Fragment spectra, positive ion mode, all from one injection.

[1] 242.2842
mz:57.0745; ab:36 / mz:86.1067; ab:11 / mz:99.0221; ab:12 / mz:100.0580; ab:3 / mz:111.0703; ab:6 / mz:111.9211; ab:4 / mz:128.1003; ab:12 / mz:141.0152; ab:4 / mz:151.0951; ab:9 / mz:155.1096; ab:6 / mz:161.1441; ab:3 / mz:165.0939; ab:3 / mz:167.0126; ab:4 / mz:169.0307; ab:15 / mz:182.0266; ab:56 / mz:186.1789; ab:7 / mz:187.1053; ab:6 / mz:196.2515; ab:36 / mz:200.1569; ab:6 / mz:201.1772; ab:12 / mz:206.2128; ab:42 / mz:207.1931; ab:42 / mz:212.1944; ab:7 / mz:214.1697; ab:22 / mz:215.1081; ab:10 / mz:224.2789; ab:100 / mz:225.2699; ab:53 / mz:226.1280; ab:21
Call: Ion formula probably C16H36N+. Much of the strong signal is not assigned to this ion. Elutes at 25.2 min.

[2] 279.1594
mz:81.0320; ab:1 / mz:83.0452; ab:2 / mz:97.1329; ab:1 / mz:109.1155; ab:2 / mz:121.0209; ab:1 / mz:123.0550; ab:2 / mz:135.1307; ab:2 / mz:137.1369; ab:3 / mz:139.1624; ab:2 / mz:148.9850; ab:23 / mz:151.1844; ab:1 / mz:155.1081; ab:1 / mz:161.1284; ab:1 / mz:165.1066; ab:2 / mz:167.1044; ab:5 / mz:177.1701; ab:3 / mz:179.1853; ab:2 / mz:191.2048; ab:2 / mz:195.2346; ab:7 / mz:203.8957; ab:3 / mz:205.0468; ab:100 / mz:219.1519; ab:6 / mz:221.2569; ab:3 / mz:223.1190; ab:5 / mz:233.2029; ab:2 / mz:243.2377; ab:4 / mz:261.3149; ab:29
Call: Ion formula C16H23O4+; adduct and structure open. A better scan would help confirm this. Much of the strong signal is not assigned to this ion. Elutes at 24.9 min.

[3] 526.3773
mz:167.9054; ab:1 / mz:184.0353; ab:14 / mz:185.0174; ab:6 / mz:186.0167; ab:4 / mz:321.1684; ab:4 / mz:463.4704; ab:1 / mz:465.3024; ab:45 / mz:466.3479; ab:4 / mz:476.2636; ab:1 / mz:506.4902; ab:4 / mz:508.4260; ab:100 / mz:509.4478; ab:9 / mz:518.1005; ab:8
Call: Ion formula probably C26H55NO7P+. What was isolated is the M+2 isotope of that ion. Elutes at 24.6 min.

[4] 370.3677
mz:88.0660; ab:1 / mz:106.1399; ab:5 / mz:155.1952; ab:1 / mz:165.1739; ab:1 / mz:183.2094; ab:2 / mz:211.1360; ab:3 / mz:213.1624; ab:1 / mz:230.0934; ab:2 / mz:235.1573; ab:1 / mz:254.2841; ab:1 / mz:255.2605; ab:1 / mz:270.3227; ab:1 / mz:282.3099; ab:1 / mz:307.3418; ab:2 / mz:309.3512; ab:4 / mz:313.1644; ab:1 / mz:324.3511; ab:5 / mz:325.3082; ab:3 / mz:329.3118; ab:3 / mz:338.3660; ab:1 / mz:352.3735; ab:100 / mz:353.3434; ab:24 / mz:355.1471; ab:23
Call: Ion formula probably C23H48NO2+. Much of the strong signal is not assigned to this ion. Elutes at 24.1 min.

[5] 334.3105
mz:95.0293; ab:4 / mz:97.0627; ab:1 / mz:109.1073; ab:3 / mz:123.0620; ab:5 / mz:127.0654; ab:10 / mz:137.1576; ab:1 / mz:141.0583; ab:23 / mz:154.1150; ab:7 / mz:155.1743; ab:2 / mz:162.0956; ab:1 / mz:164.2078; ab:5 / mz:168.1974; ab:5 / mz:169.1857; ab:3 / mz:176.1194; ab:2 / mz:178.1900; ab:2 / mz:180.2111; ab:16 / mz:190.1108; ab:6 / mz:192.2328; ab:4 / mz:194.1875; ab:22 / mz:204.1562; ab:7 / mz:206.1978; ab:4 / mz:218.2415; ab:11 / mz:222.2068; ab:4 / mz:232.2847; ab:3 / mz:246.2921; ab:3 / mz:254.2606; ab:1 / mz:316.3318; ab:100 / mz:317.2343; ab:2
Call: Ion formula C22H40NO+; adduct and structure open. A better scan would help confirm this. Much of the strong signal is not assigned to this ion. Elutes at 25.2 min.

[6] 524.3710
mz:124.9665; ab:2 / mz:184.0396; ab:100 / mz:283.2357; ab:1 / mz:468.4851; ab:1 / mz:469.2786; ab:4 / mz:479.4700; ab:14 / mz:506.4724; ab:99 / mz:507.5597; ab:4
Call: Ion formula C26H55NO7P+; adduct and structure open. Much of the strong signal is not assigned to this ion. Elutes at 23.5 min.

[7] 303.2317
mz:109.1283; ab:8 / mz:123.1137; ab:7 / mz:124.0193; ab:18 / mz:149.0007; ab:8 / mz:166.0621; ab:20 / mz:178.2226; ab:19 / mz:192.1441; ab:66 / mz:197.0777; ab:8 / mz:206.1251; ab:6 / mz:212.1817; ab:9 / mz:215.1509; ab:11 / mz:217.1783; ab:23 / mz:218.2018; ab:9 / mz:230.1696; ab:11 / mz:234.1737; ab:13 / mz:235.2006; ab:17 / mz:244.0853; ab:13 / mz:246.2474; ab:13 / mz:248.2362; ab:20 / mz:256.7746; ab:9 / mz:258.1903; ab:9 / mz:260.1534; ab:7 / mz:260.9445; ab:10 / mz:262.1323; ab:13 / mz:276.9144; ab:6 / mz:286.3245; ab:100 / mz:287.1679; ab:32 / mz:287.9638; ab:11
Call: Ion formula C20H31O2+; adduct and structure open. A better scan would help confirm this. Much of the strong signal is not assigned to this ion. Elutes at 24.4 min.

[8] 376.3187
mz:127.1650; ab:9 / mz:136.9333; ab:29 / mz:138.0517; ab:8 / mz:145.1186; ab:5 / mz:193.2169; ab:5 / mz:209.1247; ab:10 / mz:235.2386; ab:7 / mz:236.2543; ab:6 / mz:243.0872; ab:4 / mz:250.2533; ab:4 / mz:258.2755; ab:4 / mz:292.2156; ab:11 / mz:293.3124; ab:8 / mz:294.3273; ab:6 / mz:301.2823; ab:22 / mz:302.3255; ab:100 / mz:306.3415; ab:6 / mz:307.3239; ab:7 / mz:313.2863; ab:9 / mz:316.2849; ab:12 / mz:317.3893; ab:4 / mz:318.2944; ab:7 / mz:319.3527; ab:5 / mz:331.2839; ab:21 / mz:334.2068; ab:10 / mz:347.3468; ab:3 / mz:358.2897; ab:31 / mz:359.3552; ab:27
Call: Ion formula probably C22H43NNaO2+. Another ion of the same compound would help confirm this. Elutes at 24.8 min.

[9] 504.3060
mz:140.1434; ab:6; id:C9H18N+ / mz:141.1469; ab:3 / mz:341.3057; ab:5; id:C21H41O3+ / mz:363.3220; ab:2 / mz:364.3264; ab:6 / mz:390.3361; ab:3 / mz:391.3373; ab:8 / mz:443.2534; ab:12; id:C21H41NaO6P+ loss of C2H7NO / mz:461.2642; ab:100; id:C21H43NaO7P+ loss of C2H5N / mz:504.3049; ab:12; id:C23H48NNaO7P+ precursor
Call: A weak lead: LPE 18:0, C23H48NO7P, [M+Na]+. Elutes at 24.7 min.

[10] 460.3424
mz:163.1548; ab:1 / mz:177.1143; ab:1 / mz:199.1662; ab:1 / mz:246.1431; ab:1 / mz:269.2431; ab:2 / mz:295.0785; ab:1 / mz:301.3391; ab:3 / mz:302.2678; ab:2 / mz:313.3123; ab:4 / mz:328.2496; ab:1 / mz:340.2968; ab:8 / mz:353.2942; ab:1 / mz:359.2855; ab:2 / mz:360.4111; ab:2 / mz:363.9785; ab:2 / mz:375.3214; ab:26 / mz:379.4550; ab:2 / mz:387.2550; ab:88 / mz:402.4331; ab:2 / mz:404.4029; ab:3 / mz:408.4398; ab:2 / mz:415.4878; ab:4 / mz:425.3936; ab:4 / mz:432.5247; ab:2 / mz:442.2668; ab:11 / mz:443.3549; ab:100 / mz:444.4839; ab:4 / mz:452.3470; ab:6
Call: Ion formula probably C28H46NO4+. Much of the strong signal is not assigned to this ion. Elutes at 25.0 min.

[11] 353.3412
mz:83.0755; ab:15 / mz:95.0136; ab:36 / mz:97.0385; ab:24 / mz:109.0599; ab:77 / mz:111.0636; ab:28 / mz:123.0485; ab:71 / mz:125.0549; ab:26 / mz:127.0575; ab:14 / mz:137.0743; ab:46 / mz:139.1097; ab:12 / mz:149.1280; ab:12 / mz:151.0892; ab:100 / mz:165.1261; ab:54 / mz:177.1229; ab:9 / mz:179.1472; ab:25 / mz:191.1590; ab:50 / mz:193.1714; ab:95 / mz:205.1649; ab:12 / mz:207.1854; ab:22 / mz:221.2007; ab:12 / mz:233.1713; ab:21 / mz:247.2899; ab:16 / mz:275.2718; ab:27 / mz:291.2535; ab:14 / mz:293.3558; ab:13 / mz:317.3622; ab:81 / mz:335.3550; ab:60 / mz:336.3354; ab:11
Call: Ion formula C23H45O2+; adduct and structure open. A better scan would help confirm this. Much of the strong signal is not assigned to this ion. Elutes at 23.7 min.

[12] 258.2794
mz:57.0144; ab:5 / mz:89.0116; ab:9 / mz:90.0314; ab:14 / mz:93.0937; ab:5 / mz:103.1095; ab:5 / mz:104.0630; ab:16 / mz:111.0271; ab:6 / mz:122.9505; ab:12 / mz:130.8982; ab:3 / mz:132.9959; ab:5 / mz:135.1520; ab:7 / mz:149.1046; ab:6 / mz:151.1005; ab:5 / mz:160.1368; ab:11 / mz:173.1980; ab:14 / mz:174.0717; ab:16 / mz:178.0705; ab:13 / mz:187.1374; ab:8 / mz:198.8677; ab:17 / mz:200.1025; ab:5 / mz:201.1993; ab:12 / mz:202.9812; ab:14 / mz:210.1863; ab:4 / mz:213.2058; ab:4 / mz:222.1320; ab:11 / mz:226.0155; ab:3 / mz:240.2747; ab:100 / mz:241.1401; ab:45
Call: Ion formula C16H36NO+; adduct and structure open. A better scan would help confirm this. Much of the strong signal is not assigned to this ion. Elutes at 24.9 min.

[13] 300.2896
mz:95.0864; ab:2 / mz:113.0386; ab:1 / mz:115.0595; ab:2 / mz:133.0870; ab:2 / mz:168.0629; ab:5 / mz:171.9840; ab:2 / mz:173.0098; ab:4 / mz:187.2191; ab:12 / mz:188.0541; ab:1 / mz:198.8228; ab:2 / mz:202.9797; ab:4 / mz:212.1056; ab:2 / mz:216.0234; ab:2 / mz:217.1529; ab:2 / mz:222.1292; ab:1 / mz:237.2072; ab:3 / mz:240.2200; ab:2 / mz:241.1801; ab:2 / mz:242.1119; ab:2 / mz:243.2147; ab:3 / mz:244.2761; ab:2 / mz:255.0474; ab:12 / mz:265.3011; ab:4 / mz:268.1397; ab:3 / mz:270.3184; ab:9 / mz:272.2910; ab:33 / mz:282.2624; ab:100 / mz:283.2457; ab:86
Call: Ion formula C18H38NO2+; adduct and structure open. Much of the strong signal is not assigned to this ion. Elutes at 23.6 min.

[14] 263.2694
mz:95.0852; ab:3 / mz:96.9321; ab:1 / mz:104.9920; ab:4 / mz:109.1004; ab:3 / mz:114.8801; ab:1 / mz:123.1162; ab:3 / mz:132.1382; ab:100; id:C7H18NO+ / mz:135.1174; ab:2 / mz:147.0330; ab:1 / mz:220.9745; ab:2 / mz:222.9803; ab:1 / mz:245.2267; ab:7 / mz:263.2693; ab:4; id:C14H35N2O2+ precursor
Call: Ion formula probably C14H35N2O2+. Elutes at 23.9 min.

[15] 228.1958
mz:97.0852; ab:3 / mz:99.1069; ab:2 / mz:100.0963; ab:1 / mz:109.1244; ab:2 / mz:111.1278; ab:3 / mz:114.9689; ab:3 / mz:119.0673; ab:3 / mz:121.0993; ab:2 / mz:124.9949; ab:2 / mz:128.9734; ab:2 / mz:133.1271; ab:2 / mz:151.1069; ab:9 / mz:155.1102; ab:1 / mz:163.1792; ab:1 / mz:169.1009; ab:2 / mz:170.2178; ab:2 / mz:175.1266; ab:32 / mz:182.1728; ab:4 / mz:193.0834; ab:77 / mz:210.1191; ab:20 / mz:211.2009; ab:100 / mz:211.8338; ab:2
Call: Ion formula C13H26NO2+; adduct and structure open. Much of the strong signal is not assigned to this ion. Elutes at 24.3 min.

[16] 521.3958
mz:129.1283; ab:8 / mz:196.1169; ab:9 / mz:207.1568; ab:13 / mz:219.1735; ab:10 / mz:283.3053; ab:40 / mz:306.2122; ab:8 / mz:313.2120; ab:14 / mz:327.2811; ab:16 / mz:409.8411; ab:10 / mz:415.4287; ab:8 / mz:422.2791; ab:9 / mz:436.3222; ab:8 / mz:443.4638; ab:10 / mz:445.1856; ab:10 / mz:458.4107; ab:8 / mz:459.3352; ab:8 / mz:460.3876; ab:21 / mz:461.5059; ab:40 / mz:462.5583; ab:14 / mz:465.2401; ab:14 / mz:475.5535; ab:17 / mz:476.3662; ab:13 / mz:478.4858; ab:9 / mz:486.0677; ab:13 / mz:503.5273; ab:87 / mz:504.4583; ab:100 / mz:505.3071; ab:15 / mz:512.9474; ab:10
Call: Ion formula probably C30H53N2O5+. A better scan would help confirm this. Much of the strong signal is not assigned to this ion. Elutes at 24.8 min.

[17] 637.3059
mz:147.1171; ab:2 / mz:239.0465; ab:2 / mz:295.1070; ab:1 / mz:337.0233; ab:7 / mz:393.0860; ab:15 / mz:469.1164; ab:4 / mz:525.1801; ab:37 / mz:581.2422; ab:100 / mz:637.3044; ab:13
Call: Losses from the precursor: C4H8 to 581.2422. Ranked ion formulas (unconfirmed): C28H46N4NaO11+ (100% of fragment height). Elutes at 23.7 min.

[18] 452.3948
mz:105.9953; ab:3 / mz:109.1018; ab:5; id:C8H13+ / mz:111.1169; ab:6; id:C8H15+ / mz:111.1240; ab:3 / mz:133.0859; ab:100 / mz:151.0967; ab:11; id:C6H15O4+ / mz:177.1123; ab:18 / mz:182.8260; ab:3 / mz:195.1218; ab:8; id:C8H19O5+ / mz:239.1488; ab:34; id:C10H23O6+ / mz:265.0098; ab:3 / mz:280.2999; ab:68 / mz:298.3102; ab:27 / mz:304.0273; ab:3 / mz:307.2148; ab:3 / mz:320.1668; ab:3 / mz:378.2773; ab:6 / mz:434.3025; ab:11 / mz:435.3679; ab:7; id:C24H51O6+ loss of NH3 / mz:452.3999; ab:5
Call: Likely CCCCCCCCCCCCCCOCCOCCOCCOCCOCCO or a close isomer (C24H50O6, [M+NH4]+). Elutes at 23.6 min.
Ranked candidates for C24H50O6 [M+NH4]+: CCCCCCCCCCCCCCOCCOCCOCCOCCOCCO 0.71 | none of these 0.29

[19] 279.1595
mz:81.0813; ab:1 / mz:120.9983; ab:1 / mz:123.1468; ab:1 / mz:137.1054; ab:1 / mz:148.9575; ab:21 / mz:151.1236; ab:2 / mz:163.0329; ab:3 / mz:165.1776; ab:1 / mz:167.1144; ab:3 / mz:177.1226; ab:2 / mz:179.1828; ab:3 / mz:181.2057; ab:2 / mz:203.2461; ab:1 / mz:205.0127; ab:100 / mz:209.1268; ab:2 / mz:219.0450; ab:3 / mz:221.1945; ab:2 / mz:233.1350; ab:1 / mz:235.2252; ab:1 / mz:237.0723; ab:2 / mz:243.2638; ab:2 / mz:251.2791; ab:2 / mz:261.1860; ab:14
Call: Ion formula probably C16H23O4+. A better scan would help confirm this. Much of the strong signal is not assigned to this ion. Elutes at 23.5 min.

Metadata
Organism: Homo sapiens
Acquired on: LTQ Orbitrap Velos
Preparation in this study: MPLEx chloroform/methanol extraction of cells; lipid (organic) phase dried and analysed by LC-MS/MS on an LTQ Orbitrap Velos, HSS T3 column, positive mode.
This injection: material: primary lung fibroblasts; time: 12 h; method: lipidomics LC-MS/MS, positive mode, HSS T3, LTQ Orbitrap Velos; treatment: icMERS-CoV infection
Project: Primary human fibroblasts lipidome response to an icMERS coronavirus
